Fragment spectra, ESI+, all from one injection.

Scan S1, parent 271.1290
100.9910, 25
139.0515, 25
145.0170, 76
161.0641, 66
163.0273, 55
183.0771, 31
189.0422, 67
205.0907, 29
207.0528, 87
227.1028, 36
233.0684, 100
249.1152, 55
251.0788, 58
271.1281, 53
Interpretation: Probably not a sample metabolite as such: calcium adduct ion, CaC9H24N2O3Na+. Eluted at 235 s.

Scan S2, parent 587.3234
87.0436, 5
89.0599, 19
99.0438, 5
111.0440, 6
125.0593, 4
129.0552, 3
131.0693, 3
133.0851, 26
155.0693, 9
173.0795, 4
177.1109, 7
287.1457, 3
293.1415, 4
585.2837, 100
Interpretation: Best ion formula, uncertain: C26H51O14+. Much of the strong signal is not assigned to this ion. Eluted at 239 s.

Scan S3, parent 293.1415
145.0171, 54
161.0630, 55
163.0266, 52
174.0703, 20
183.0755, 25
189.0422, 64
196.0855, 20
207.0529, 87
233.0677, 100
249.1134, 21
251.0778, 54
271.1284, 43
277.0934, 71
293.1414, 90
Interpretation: Probably not a sample metabolite as such: calcium adduct ion, CaC15H25O3+. Eluted at 240 s.

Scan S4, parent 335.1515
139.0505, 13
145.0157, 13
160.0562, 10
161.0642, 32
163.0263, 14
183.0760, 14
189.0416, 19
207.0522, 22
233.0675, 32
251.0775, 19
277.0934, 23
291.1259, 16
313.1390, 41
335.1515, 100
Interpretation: Reads as metal adduct ion. Eluted at 241 s.

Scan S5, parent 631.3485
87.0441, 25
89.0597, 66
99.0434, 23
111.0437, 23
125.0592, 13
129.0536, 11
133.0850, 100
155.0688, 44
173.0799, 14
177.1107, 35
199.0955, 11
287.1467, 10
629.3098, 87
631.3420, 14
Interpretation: Likely formula C28H54O15 ([M+H]+, ion C28H55O15+). Eluted at 242 s.
Assigned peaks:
- 87.0441 C4H7O2+
- 89.0597 C4H9O2+
- 99.0434 C5H7O2+
- 111.0437 C6H7O2+
- 125.0592 C7H9O2+
- 129.0536 C6H9O3+
- 173.0799 C8H13O4+
- 199.0955 C10H15O4+

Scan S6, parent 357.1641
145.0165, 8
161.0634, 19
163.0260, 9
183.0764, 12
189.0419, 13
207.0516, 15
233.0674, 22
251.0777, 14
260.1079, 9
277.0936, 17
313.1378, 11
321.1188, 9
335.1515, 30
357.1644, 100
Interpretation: Unknown. Eluted at 245 s.

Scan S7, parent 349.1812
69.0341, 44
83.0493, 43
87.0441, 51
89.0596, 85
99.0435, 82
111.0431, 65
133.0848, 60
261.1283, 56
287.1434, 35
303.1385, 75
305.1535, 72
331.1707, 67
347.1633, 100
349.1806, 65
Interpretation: Losses from the precursor: H2O to 331.1707, C2H6O to 303.1385. Fragments with one fitting formula: 89.0596 C4H9O2+, 87.0441 C4H7O2+, 69.0341 C4H5O+. Possible markers: 89.0596 (polyethylene glycol unit). Eluted at 246 s.

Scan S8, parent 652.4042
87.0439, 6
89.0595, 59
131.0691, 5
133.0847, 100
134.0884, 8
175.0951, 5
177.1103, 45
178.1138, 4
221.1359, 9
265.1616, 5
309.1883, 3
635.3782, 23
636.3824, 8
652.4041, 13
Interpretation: Best ion formula, uncertain: C35H58NO10+. The call may need more than this one scan. Eluted at 247 s.

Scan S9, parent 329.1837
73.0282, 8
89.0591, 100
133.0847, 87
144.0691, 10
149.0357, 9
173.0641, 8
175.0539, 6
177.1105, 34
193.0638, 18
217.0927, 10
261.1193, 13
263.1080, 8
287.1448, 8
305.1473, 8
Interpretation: Fragments with one fitting formula: 89.0591 C4H9O2+, 73.0282 C3H5O2+. Possible markers: 89.0591 (polyethylene glycol unit). Eluted at 248 s.

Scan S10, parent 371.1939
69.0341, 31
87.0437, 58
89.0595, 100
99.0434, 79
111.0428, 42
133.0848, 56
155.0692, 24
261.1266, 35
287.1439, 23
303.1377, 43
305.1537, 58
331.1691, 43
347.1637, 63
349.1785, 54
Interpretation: Fragments with one fitting formula: 89.0595 C4H9O2+, 87.0437 C4H7O2+, 69.0341 C4H5O+. Possible markers: 89.0595 (polyethylene glycol unit). Eluted at 249 s.

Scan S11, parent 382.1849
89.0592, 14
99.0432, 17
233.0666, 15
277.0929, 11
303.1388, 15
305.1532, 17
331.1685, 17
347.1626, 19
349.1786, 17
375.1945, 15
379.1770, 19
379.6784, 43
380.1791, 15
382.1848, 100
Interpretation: Fragments with one fitting formula: 89.0592 C4H9O2+. Possible markers: 89.0592 (polyethylene glycol unit). Eluted at 250 s.

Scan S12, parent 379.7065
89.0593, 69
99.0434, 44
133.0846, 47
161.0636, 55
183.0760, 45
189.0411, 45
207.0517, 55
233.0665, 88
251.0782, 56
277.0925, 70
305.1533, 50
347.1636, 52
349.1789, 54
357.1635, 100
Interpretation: Fragments with one fitting formula: 89.0593 C4H9O2+. Possible markers: 89.0593 (polyethylene glycol unit). Eluted at 250 s.

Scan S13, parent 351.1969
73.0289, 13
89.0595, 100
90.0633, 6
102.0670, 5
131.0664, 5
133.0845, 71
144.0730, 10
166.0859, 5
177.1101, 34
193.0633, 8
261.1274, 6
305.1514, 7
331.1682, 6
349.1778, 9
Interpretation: Fragments with one fitting formula: 89.0595 C4H9O2+, 73.0289 C3H5O2+. Possible markers: 89.0595 (polyethylene glycol unit). Eluted at 251 s.

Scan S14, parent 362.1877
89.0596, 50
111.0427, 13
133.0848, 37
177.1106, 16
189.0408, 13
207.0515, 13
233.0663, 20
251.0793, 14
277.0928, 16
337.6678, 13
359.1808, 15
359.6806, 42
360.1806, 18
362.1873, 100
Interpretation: Fragments with one fitting formula: 89.0596 C4H9O2+. Possible markers: 89.0596 (polyethylene glycol unit). Eluted at 251 s.

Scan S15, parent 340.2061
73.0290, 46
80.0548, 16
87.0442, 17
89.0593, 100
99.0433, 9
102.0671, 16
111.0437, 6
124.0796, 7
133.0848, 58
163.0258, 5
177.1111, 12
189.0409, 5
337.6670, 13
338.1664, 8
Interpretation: Fragments with one fitting formula: 89.0593 C4H9O2+, 87.0442 C4H7O2+, 73.0290 C3H5O2+. Possible markers: 89.0593 (polyethylene glycol unit). Eluted at 251 s.

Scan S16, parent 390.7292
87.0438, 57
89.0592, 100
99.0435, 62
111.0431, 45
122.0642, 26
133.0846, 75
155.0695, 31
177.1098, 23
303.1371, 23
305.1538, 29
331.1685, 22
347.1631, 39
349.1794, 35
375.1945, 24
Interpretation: Fragments with one fitting formula: 89.0592 C4H9O2+, 87.0438 C4H7O2+. Possible markers: 89.0592 (polyethylene glycol unit). Eluted at 253 s.

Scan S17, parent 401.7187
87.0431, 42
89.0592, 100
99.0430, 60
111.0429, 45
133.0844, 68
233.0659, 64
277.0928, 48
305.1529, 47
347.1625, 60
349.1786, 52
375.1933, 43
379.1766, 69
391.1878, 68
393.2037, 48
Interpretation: Fragments with one fitting formula: 89.0592 C4H9O2+, 87.0431 C4H7O2+. Possible markers: 89.0592 (polyethylene glycol unit). Eluted at 254 s.

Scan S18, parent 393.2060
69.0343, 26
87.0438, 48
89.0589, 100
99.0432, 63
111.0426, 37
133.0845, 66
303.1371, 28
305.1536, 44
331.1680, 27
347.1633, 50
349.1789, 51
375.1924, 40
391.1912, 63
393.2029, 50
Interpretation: Losses from the precursor: C2H6O to 347.1633. Fragments with one fitting formula: 89.0589 C4H9O2+, 87.0438 C4H7O2+, 69.0343 C4H5O+. Possible markers: 89.0589 (polyethylene glycol unit). Eluted at 254 s.

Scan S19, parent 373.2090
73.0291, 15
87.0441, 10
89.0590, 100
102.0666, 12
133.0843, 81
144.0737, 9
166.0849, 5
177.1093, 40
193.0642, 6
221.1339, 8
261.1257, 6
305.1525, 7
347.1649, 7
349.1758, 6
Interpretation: Fragments with one fitting formula: 89.0590 C4H9O2+, 87.0441 C4H7O2+, 73.0291 C3H5O2+. Possible markers: 89.0590 (polyethylene glycol unit). Eluted at 254 s.

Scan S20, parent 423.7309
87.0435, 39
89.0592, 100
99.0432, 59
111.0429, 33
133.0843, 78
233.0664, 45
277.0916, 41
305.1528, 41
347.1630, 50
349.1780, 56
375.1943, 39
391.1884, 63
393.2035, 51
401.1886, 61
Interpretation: Fragments with one fitting formula: 89.0592 C4H9O2+, 87.0435 C4H7O2+. Possible markers: 89.0592 (polyethylene glycol unit). Eluted at 255 s.

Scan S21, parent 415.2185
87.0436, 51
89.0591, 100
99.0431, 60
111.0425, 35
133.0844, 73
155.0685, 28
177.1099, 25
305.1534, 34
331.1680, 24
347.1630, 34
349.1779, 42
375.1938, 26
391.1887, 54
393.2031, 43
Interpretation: Fragments with one fitting formula: 89.0591 C4H9O2+, 87.0436 C4H7O2+. Possible markers: 89.0591 (polyethylene glycol unit). Eluted at 255 s.

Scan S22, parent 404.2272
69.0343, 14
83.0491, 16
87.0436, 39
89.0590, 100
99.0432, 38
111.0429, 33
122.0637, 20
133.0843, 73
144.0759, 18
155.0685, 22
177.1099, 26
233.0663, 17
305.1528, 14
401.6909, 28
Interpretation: Fragments with one fitting formula: 144.0759 C5H10N3O2+, 89.0590 C4H9O2+, 87.0436 C4H7O2+, 69.0343 C4H5O+. Possible markers: 89.0590 (polyethylene glycol unit). Eluted at 256 s.

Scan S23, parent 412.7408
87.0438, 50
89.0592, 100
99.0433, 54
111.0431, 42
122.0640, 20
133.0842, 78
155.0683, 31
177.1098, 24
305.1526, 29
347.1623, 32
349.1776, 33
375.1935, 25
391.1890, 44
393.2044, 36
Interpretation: Fragments with one fitting formula: 89.0592 C4H9O2+, 87.0438 C4H7O2+. Possible markers: 89.0592 (polyethylene glycol unit). Eluted at 256 s.

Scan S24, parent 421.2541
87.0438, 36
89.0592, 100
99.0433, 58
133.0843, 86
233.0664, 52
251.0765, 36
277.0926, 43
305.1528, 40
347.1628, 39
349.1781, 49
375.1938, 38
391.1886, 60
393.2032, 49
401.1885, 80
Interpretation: Fragments with one fitting formula: 89.0592 C4H9O2+, 87.0438 C4H7O2+. Possible markers: 89.0592 (polyethylene glycol unit). Eluted at 256 s.

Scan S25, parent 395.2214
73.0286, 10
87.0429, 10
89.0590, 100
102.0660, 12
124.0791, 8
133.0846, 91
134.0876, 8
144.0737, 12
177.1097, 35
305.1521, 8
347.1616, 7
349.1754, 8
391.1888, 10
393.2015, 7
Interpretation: Fragments with one fitting formula: 89.0590 C4H9O2+, 87.0429 C4H7O2+, 73.0286 C3H5O2+. Possible markers: 89.0590 (polyethylene glycol unit). Eluted at 257 s.

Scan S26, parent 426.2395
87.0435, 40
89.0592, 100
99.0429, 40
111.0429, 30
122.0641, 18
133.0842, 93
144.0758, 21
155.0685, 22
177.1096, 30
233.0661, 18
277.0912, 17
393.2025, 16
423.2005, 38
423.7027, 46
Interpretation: [M+H]+ of C24H31N3O4; a weak lead is Leu-Phe-Phe, CC(C)CC(N)C(=O)NC(Cc1ccccc1)C(=O)NC(Cc1ccccc1)C(=O)O or something close to it. Likely class: Polypeptides. A better scan would help confirm this. Eluted at 259 s.
Assigned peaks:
- 87.0435 C4H7O2+
- 111.0429 C4H5N3O+•
- 144.0758 C5H10N3O2+
- 155.0685 C6H9N3O2+•
- 393.2025 C23H27N3O3+•
Chance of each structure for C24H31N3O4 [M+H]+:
- Phe-Leu-Phe, CC(C)CC(NC(=O)C(N)Cc1ccccc1)C(=O)NC(Cc1ccccc1)C(=O)O, p=20%
- Leu-Phe-Phe, CC(C)CC(N)C(=O)NC(Cc1ccccc1)C(=O)NC(Cc1ccccc1)C(=O)O, p=11%
- Phe-Phe-Leu, CC(C)CC(NC(=O)C(Cc1ccccc1)NC(=O)C(N)Cc1ccccc1)C(=O)O, p=3%
- Phe-Ile-Phe, CCC(C)C(NC(=O)C(N)Cc1ccccc1)C(=O)NC(Cc1ccccc1)C(=O)O, p=3%
- something else, p=63%

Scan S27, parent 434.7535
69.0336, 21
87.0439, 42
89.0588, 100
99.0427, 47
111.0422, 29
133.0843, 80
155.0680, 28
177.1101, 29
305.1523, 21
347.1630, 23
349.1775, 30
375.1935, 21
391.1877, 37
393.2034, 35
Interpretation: Fragments with one fitting formula: 89.0588 C4H9O2+, 87.0439 C4H7O2+. Possible markers: 89.0588 (polyethylene glycol unit). Eluted at 259 s.

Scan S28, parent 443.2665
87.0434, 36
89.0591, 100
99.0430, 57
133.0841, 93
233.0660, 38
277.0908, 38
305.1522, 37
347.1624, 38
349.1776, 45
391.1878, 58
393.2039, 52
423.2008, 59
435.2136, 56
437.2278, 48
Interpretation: Fragments with one fitting formula: 89.0591 C4H9O2+, 87.0434 C4H7O2+. Possible markers: 89.0591 (polyethylene glycol unit). Eluted at 259 s.

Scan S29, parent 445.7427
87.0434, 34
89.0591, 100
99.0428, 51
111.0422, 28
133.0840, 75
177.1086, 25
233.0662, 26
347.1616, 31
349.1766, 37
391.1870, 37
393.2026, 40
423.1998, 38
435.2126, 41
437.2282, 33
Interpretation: Fragments with one fitting formula: 89.0591 C4H9O2+, 87.0434 C4H7O2+. Possible markers: 89.0591 (polyethylene glycol unit). Eluted at 260 s.

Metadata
Species: Mus musculus
MS platform: maXis
Preparation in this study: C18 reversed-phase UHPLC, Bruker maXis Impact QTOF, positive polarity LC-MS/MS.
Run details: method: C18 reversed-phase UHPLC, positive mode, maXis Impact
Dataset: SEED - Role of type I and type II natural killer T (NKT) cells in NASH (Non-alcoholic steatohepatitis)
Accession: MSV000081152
